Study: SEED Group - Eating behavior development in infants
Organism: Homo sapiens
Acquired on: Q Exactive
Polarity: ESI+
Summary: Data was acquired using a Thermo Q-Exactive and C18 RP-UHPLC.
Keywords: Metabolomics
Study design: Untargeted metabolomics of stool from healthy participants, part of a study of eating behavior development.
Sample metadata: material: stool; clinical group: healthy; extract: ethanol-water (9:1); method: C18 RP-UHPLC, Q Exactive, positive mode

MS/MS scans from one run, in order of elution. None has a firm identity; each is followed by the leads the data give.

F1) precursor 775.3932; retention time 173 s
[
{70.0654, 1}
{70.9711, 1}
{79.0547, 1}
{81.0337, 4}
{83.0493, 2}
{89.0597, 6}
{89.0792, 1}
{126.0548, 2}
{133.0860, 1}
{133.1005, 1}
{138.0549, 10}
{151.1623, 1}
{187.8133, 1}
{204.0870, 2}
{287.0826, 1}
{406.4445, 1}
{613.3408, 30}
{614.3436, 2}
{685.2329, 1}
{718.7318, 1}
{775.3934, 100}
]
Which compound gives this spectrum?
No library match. No formula scored well. Mass differences fit C6H10O5 to 613.3408. Low-mass fragments fit 138.0549 C7H8NO2+, 89.0597 C4H9O2+, 83.0493 C5H7O+, 81.0337 C5H5O+.

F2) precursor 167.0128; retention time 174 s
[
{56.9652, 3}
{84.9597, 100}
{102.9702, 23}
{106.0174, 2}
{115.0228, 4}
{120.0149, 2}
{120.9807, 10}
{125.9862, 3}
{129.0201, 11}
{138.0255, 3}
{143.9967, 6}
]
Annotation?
Likely inorganic or metal-containing ion. (p = 0.80)

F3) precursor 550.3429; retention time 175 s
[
{59.0496, 10} <C3H7O+>
{73.0287, 1}
{73.0650, 2}
{77.0600, 2}
{87.0441, 78} <C4H7O2+>
{88.0474, 1}
{89.0597, 100} <C4H9O2+>
{90.0630, 5}
{91.0636, 2}
{103.0390, 4}
{103.0753, 10} <C5H11O2+>
{107.0704, 2}
{113.0596, 2}
{117.0910, 1}
{121.0860, 3}
{131.0703, 24} <C6H11O3+>
{133.0859, 56}
{134.0892, 4}
{135.0907, 1}
{147.1015, 2}
{163.0966, 4}
{175.0965, 15} <C8H15O4+>
{177.1121, 14} <C8H17O4+>
{207.1230, 3}
{209.1386, 1}
{219.1230, 3}
{221.1388, 2}
{239.1488, 2}
{283.1744, 3}
{327.2009, 3}
{371.2282, 2}
{415.2528, 1}
{447.3467, 2}
]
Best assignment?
C23H52NO13+; most likely C23H48O13 as [M+NH4]+. No structure assigned. (p = 0.88)

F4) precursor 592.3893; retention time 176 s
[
{73.0651, 2}
{87.0441, 12} <C4H7O2+>
{89.0597, 100} <C4H9O2+>
{90.0629, 2}
{103.0389, 10} <C4H7O3+>
{107.0703, 1}
{117.0907, 2}
{131.0703, 4} <C6H11O3+>
{133.0859, 67}
{134.0892, 2}
{147.0652, 1}
{175.0963, 2}
{177.1120, 17} <C8H17O4+>
{221.1385, 3}
{283.1742, 1}
{447.3454, 1}
{547.3336, 3}
{592.3907, 2} <C26H58NO13+ (precursor)>
]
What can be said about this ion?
C26H58NO13+; most likely C26H54O13 as [M+NH4]+. No structure assigned. (p = 0.77).
Structure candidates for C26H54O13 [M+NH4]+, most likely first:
  0.43 CCOCCOCCOCCOCCOCCOCCOCCOCCOCCOCCOCCOCCO
  0.05 OCCOCCOCCOCCOCCOCCCCOCCOCCOCCOCCOCCOCCO
  0.52 something else

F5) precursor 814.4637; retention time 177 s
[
{73.0650, 2}
{87.0441, 15} <C4H7O2+>
{89.0597, 100} <C4H9O2+>
{90.0630, 2}
{107.0703, 2}
{117.0909, 2}
{131.0703, 5} <C6H11O3+>
{133.0859, 58}
{134.0891, 1}
{175.0963, 2}
{177.1120, 14} <C8H17O4+>
{221.1382, 2}
{447.3470, 3}
{635.3884, 1}
]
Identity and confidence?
C34H72NO20+; most likely C34H68O20 as [M+NH4]+. No structure assigned. (p = 0.74).
Structure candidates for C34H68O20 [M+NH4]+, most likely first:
  0.15 OCCOCCOCCOCCOCCOCCOCCOCCOCCOCCOCCOCCOCCOCCOC1OC(CO)C(O)C(O)C1O (in silico)
  0.85 something else

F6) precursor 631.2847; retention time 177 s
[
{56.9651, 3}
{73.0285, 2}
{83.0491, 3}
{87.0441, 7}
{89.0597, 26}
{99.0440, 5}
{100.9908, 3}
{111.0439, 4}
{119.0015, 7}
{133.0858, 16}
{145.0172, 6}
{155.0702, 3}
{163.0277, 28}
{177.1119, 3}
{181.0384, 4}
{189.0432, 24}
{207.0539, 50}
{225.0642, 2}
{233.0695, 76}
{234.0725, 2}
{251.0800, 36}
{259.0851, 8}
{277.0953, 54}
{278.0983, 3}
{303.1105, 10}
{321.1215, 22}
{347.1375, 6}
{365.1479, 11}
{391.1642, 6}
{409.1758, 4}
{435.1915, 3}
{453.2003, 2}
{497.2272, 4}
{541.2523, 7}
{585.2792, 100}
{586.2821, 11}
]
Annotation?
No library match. No formula scored well. Mass differences fit CH2O2 to 585.2792. Low-mass fragments fit 89.0597 C4H9O2+, 87.0441 C4H7O2+.

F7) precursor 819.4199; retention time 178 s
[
{67.0545, 7} <C5H7+>
{69.0702, 6} <C5H9+>
{75.0443, 10} <C3H7O2+>
{79.0544, 33} <C6H7+>
{81.0337, 51} <C5H5O+>
{81.0701, 18} <C6H9+>
{83.0493, 32} <C5H7O+>
{84.0446, 5}
{85.0288, 6} <C4H5O2+>
{89.0597, 19} <C4H9O2+>
{91.0541, 23} <C7H7+>
{93.0699, 18} <C7H9+>
{95.0493, 20} <C6H7O+>
{95.0857, 8} <C7H11+>
{105.0699, 21} <C8H9+>
{107.0489, 6} <C7H7O+>
{117.0697, 8} <C9H9+>
{119.0858, 5} <C9H11+>
{123.0806, 11} <C8H11O+>
{125.0596, 5} <C7H9O2+>
{126.0551, 10}
{129.0703, 5} <C10H9+>
{131.0855, 20} <C10H11+>
{133.0858, 5}
{133.1012, 7}
{138.0551, 48}
{138.0915, 6}
{144.0658, 5}
{159.1169, 6} <C12H15+>
{168.0658, 8}
{186.0116, 6}
{193.1230, 6} <C12H17O2+>
{194.1129, 6}
{657.3674, 42} <C28H58NaO15+>
{703.6183, 6}
{819.4186, 100} <C34H68NaO20+ (precursor)>
]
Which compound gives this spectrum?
Ion formula probably C34H68NaO20+. Another ion of the same compound would help confirm this. (p = 0.60)

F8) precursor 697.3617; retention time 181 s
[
{69.0342, 1}
{70.0654, 2}
{81.0337, 2} <C5H5O+>
{86.0969, 1}
{87.0442, 15} <C4H7O2+>
{89.0597, 30} <C4H9O2+>
{90.0629, 2}
{95.0490, 2} <C6H7O+>
{103.0390, 3} <C4H7O3+>
{107.0710, 1} <C4H11O3+>
{126.0548, 4}
{131.0706, 3} <C6H11O3+>
{133.0858, 20}
{138.0547, 3}
{168.0652, 1}
{177.1130, 3} <C8H17O4+>
{191.0767, 1}
{204.0853, 2}
{255.0514, 2}
{315.1522, 5}
{315.6632, 1}
{363.9695, 1}
{388.0919, 1}
{402.2097, 8}
{412.2877, 1}
{592.3088, 1}
{629.3243, 2}
{651.2973, 2}
{697.3620, 100} <C32H57O16+ (precursor)>
]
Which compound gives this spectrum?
Ion formula probably C32H57O16+. This scan alone may not settle the call. (p = 0.75)

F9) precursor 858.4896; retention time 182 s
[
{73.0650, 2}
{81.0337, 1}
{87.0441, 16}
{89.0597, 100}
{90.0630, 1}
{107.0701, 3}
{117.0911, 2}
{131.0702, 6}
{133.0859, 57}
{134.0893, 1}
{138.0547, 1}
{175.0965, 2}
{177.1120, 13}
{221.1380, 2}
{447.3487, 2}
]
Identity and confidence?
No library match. No formula scored well. Low-mass fragments fit 131.0702 C6H11O3+, 89.0597 C4H9O2+, 87.0441 C4H7O2+.

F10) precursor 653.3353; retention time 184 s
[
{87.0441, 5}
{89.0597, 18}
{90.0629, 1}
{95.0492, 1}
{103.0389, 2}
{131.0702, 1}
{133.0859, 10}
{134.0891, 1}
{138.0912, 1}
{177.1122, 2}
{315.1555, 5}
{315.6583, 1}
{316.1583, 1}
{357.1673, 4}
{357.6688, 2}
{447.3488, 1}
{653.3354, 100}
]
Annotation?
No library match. No formula scored well. Low-mass fragments fit 103.0389 C4H7O3+, 89.0597 C4H9O2+, 87.0441 C4H7O2+.

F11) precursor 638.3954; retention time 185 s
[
{59.0495, 8} <C3H7O+>
{73.0287, 1}
{73.0650, 2}
{77.0600, 1}
{87.0441, 75} <C4H7O2+>
{88.0474, 2}
{89.0597, 100} <C4H9O2+>
{90.0630, 7}
{91.0636, 2}
{95.0489, 1}
{103.0390, 4} <C4H7O3+>
{103.0753, 9} <C5H11O2+>
{107.0702, 2}
{113.0595, 2}
{117.0908, 2}
{121.0858, 4}
{131.0703, 23} <C6H11O3+>
{133.0859, 57}
{134.0892, 5}
{135.0905, 1}
{138.0914, 2}
{147.1016, 2}
{163.0965, 3}
{175.0964, 13} <C8H15O4+>
{177.1122, 13} <C8H17O4+>
{178.1157, 1}
{207.1225, 2}
{219.1229, 3}
{221.1386, 2}
{283.1741, 2}
{315.1482, 1}
{327.2003, 2}
{371.2275, 1}
{447.3462, 3}
]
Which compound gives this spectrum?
C27H60NO15+; most likely C27H56O15 as [M+NH4]+. No structure assigned. (p = 0.72)

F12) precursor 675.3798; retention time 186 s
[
{55.0547, 1}
{59.0495, 1}
{69.0338, 14} <C4H5O+>
{73.0287, 6} <C3H5O2+>
{73.0650, 3}
{81.0336, 2}
{83.0492, 7} <C5H7O+>
{85.0285, 2}
{87.0441, 35} <C4H7O2+>
{89.0597, 100} <C4H9O2+>
{90.0630, 2}
{95.0491, 4}
{99.0440, 28} <C5H7O2+>
{107.0702, 2}
{111.0440, 15} <C6H7O2+>
{113.0595, 2}
{117.0910, 3}
{125.0597, 7} <C7H9O2+>
{129.0545, 3}
{131.0704, 5} <C6H11O3+>
{133.0859, 50}
{134.0889, 2}
{137.0597, 4}
{151.0965, 1}
{155.0702, 15} <C8H11O3+>
{173.0809, 5} <C8H13O4+>
{175.0965, 2}
{177.1122, 9} <C8H17O4+>
{195.1234, 1}
{199.0966, 2}
{243.1225, 2}
{287.1479, 2}
{337.1693, 7}
{337.6705, 4}
{357.1681, 2}
{447.3470, 2}
]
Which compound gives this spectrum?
Ion formula probably C30H59O16+. (p = 0.72)

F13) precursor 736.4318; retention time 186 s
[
{69.0338, 6} <C4H5O+>
{71.0494, 1}
{73.0286, 5} <C3H5O2+>
{73.0650, 3}
{81.0335, 3}
{83.0492, 5} <C5H7O+>
{85.0283, 2}
{87.0441, 21} <C4H7O2+>
{89.0597, 100} <C4H9O2+>
{90.0632, 2}
{95.0491, 4}
{99.0440, 21} <C5H7O2+>
{101.0597, 1}
{107.0702, 2}
{111.0439, 10} <C6H7O2+>
{113.0597, 3}
{117.0909, 3}
{125.0598, 4} <C7H9O2+>
{127.0755, 1}
{129.0547, 8} <C6H9O3+>
{131.0704, 4} <C6H11O3+>
{133.0859, 59}
{134.0892, 1}
{137.0596, 2}
{138.0549, 1}
{155.0702, 11} <C8H11O3+>
{173.0807, 8} <C8H13O4+>
{175.0964, 2}
{177.1120, 13} <C8H17O4+>
{195.1227, 1}
{199.0967, 2}
{217.1065, 4} <C10H17O5+>
{221.1384, 2}
{261.1334, 1}
{287.1482, 1}
{447.3458, 3}
]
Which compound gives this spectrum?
C32H66NO17+; most likely C32H62O17 as [M+NH4]+. No structure assigned. (p = 0.88).
Structure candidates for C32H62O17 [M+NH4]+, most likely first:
  0.12 OCCOCCOCCOCCOCCOCCOCCOC1COC2C(OCCOCCOCCOCCOCCOCCO)COC12 (in silico)
  0.88 something else

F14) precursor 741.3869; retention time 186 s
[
{55.0546, 3} <C4H7+>
{67.0544, 4} <C5H7+>
{79.0544, 5} <C6H7+>
{81.0334, 18} <C5H5O+>
{81.0700, 3} <C6H9+>
{83.0492, 6} <C5H7O+>
{85.0286, 3} <C4H5O2+>
{87.0440, 20} <C4H7O2+>
{89.0597, 54} <C4H9O2+>
{90.0630, 4}
{91.0542, 5} <C7H7+>
{93.0698, 3} <C7H9+>
{95.0489, 12} <C6H7O+>
{103.0388, 4} <C4H7O3+>
{105.0698, 3} <C8H9+>
{105.9429, 3}
{106.0861, 5}
{107.0847, 3} <C8H11+>
{111.0799, 3} <C7H11O+>
{113.0593, 3} <C6H9O2+>
{131.0854, 4} <C10H11+>
{133.0859, 27}
{138.0548, 4}
{145.1007, 3} <C11H13+>
{147.9323, 3}
{163.0266, 3}
{175.0972, 4} <C8H15O4+>
{177.1121, 4} <C8H17O4+>
{207.0546, 3}
{229.0367, 3}
{233.0705, 3}
{255.0496, 5} <C11H11O7+>
{337.1688, 5}
{371.1899, 3} <C15H31O10+>
{424.2222, 6}
{741.3867, 100} <C32H62NaO17+ (precursor)>
]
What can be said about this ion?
C32H62NaO17+; most likely C32H62O17 as [M+Na]+. No structure assigned. Another ion of the same compound would help confirm this. (p = 0.82)

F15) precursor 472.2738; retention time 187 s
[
{59.0495, 8} <C3H7O+>
{69.0338, 4}
{73.0286, 4} <C3H5O2+>
{73.0650, 3}
{86.0964, 2}
{87.0441, 64} <C4H7O2+>
{89.0597, 96} <C4H9O2+>
{90.0629, 2}
{99.0439, 2}
{103.0389, 100} <C4H7O3+>
{103.0753, 7} <C5H11O2+>
{104.0423, 2}
{107.0702, 3}
{111.0439, 2}
{115.0751, 2}
{117.0909, 2}
{121.0858, 6} <C5H13O3+>
{131.0703, 18} <C6H11O3+>
{133.0859, 59}
{134.0891, 2}
{147.0651, 12} <C6H11O4+>
{163.0967, 4}
{175.0965, 12} <C8H15O4+>
{177.1121, 12} <C8H17O4+>
{191.0913, 8} <C8H15O5+>
{207.1226, 4} <C9H19O5+>
{215.0733, 3}
{219.1226, 3}
{221.1380, 2}
{235.1176, 4}
{279.1428, 2}
{337.1695, 7}
{337.6706, 3}
{447.3472, 5}
{455.2482, 2}
{472.2762, 15} <C20H42NO11+ (precursor)>
]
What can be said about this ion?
C20H42NO11+; most likely C20H38O11 as [M+NH4]+. No structure assigned. (p = 0.85).
Structure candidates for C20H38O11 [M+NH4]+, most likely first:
  0.15 O=C1COCCOCCOCCOCCOCCOCCOCCOCCOCCO1 (in silico)
  0.03 C=COCCOCCOCCOCCOCCOCCOCCOCCOCC(=O)O
  0.82 something else

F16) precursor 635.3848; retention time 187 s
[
{73.0650, 2}
{87.0441, 15} <C4H7O2+>
{89.0597, 100} <C4H9O2+ (*CCOCCO)>
{90.0629, 2}
{117.0910, 1}
{131.0702, 4}
{133.0859, 48}
{134.0890, 1}
{175.0964, 2}
{177.1121, 9} <C8H17O4+ (*CCOCCOCCOCCO)>
]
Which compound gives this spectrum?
Likely HO-PEG14-OH, OCCOCCOCCOCCOCCOCCOCCOCCOCCOCCOCCOCCOCCOCCO (C28H58O15, [M+H]+). Likely class: Organooxygen compounds. (p = 0.83).
Structure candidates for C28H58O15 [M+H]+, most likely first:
  0.83 HO-PEG14-OH, OCCOCCOCCOCCOCCOCCOCCOCCOCCOCCOCCOCCOCCOCCO
  0.17 something else
